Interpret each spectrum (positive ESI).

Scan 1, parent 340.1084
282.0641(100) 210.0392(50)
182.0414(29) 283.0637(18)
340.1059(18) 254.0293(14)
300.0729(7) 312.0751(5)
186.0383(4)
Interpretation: Tentative composition C21H14N3O2+. This ion alone may not settle the call. Elutes at 2.9 min.

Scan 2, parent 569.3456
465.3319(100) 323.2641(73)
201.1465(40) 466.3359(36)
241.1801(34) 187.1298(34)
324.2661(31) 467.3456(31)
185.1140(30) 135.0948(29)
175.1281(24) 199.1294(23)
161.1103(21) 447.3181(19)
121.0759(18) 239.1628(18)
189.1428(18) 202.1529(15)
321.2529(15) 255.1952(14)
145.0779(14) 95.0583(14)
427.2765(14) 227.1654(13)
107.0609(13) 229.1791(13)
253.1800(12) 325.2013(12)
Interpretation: By mass alone: 121.0759 C7H9N2+, 107.0609 C6H7N2+. No confident formula. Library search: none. Elutes at 5.0 min.

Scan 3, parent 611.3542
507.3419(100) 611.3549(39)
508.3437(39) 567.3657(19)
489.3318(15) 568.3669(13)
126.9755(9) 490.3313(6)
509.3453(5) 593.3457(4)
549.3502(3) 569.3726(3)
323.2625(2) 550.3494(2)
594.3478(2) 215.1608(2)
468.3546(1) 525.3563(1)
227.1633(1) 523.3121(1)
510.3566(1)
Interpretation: Likely formula C34H52O8 ([M+Na]+, ion C34H52NaO8+). (p = 0.75). Elutes at 5.0 min.
Fragment ions: 489.3318 C31H46NaO3+; 507.3419 C31H48NaO4+; 567.3657 C33H52NaO6+ loss of CO2; 611.3549 C34H52NaO8+ precursor

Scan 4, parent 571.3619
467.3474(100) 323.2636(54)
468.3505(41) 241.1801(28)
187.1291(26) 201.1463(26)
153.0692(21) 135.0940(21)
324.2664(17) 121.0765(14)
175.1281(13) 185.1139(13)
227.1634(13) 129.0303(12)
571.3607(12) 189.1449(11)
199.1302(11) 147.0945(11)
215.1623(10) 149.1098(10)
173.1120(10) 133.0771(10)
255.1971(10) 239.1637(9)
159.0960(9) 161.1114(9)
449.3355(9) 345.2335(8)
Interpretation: By mass alone: 121.0765 C7H9N2+. No confident formula. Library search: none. Elutes at 5.1 min.

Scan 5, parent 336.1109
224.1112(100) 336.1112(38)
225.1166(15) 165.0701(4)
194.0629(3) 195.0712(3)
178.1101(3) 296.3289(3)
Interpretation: Formula candidates: C13H22NO7S+ 0.12. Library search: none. Elutes at 6.0 min.

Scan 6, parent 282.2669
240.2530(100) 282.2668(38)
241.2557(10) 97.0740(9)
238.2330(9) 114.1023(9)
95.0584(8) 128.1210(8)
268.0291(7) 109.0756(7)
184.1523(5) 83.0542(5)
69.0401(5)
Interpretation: By mass alone: 114.1023 C5H12N3+. No confident formula. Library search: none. Elutes at 9.2 min.

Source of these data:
MS platform: impact HD
Study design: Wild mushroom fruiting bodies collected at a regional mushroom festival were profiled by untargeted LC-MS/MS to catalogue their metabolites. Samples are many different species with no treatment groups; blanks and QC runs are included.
Run type: pooled QC
Project: Mount Pisgah Mushrooms 2019 Samples
Tags: Mushrooms, Mount Pisgah
